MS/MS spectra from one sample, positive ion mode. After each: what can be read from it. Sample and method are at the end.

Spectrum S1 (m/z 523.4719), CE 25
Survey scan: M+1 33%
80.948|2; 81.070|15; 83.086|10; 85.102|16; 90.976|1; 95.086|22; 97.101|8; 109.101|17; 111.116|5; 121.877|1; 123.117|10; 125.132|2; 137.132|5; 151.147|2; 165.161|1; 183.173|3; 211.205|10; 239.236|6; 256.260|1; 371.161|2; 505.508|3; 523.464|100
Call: Formula candidates: C33H63O4+ (score 0.81, explains 61%); C34H59N4+ (score 0.09, explains 76%). If right, neutral C33H62O4, [M+H]+. If C33H63O4+: assigned ions: 211.205 C14H27O+, 151.147 C11H19+, 125.132 C9H17+, 123.117 C9H15+, 111.116 C8H15+, 109.101 C8H13+, 97.101 C7H13+, 95.086 C7H11+, 85.102 C6H13+, 83.086 C6H11+, 81.070 C6H9+. Retention time: 19.3 min.

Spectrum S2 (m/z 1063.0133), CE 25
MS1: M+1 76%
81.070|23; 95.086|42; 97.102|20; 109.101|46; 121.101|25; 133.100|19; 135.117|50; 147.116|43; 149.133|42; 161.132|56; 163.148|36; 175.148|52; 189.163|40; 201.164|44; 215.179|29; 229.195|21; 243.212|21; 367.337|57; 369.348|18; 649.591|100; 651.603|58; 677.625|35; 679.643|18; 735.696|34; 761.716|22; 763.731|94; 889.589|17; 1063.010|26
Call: Small ions: 161.132 C12H17+, 149.133 C11H17+, 147.116 C11H15+, 135.117 C10H15+, 121.101 C9H13+, 109.101 C8H13+, 97.102 C7H13+, 95.086 C7H11+, 81.070 C6H9+. Retention time: 19.3 min.

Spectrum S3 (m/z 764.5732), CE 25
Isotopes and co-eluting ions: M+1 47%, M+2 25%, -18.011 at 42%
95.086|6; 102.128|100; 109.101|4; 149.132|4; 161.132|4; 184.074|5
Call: Small ions: 102.128 C6H16N+, 95.086 C7H11+. Retention time: 19.3 min.

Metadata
Source: Homo sapiens
Instrument: ABI Sciex 6600 TripleTOF
Material: Cultured cells
Genotype: circLARP2 knockout
Strain: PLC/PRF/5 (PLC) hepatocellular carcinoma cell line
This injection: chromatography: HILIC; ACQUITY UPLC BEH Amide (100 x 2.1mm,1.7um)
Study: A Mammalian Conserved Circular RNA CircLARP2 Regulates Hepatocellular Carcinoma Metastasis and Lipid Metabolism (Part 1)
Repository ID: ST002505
